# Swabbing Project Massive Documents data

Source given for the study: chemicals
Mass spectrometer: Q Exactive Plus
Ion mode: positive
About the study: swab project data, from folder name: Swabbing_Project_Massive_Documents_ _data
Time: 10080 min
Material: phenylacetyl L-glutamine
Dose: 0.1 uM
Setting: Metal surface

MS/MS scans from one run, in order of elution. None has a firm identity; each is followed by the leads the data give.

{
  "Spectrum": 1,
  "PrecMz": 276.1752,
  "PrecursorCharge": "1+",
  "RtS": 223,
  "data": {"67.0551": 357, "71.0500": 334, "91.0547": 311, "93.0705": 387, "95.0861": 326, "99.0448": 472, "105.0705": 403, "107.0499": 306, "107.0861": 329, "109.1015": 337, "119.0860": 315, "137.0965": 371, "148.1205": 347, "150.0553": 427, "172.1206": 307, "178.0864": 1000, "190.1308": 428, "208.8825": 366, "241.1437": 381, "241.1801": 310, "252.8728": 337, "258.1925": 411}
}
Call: Tentative composition C20H22N+. The call may need more than this one scan. Much of the strong signal is not assigned to this ion.

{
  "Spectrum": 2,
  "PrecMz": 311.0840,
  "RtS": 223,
  "data": {"71.0499": [596, "C4H7O+"], "81.0706": [605, "C6H9+"], "83.0498": [449, "C5H7O+"], "93.0705": [765, "C7H9+"], "95.0861": [576, "C7H11+"], "99.0446": [704, "C5H7O2+"], "105.0704": [682, "C8H9+"], "107.0860": [1000, "C8H11+"], "109.0653": [805, "C7H9O+"], "109.1015": [394, "C8H13+"], "119.0859": [832, "C9H11+ loss of C3H4N4O4S"], "121.1015": [359, "C9H13+ loss of C3H2N4O4S"], "125.0964": [600, "C8H13O+ loss of C4H2N4O3S"], "127.0757": [396, "C7H11O2+ loss of C5H4N4O2S"], "133.1014": [491, "C10H13+ loss of C2H2N4O4S"], "145.1015": 375, "147.1171": 406, "171.1171": 844, "175.1484": 397, "189.1277": 439, "193.1591": 362, "275.2010": 469}
}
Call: Likely Sulfadimethoxine, COc1cc(NS(=O)(=O)c2ccc(N)cc2)nc(OC)n1 or a close isomer (C12H14N4O4S, [M+H]+). This scan alone may not settle the call. (p = 0.83).
Structure candidates for C12H14N4O4S [M+H]+, most likely first: Sulfadimethoxine, COc1cc(NS(=O)(=O)c2ccc(N)cc2)nc(OC)n1 (0.35); Sulfadoxine, COc1ncnc(NS(=O)(=O)c2ccc(N)cc2)c1OC (0.07); sulphamoprine, COc1cc(OC)nc(NS(=O)(=O)c2ccc(N)cc2)n1 (0.05); not listed (0.53)

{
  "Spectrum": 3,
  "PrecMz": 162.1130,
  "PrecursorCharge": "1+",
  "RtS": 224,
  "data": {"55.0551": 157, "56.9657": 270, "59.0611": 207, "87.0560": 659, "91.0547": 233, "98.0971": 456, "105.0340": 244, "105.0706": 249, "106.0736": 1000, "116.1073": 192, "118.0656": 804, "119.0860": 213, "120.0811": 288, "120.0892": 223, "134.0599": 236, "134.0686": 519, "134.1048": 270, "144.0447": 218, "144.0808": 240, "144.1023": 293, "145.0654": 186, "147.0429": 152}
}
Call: The ion is C7H16NO3+. Much of the strong signal is not assigned to this ion.
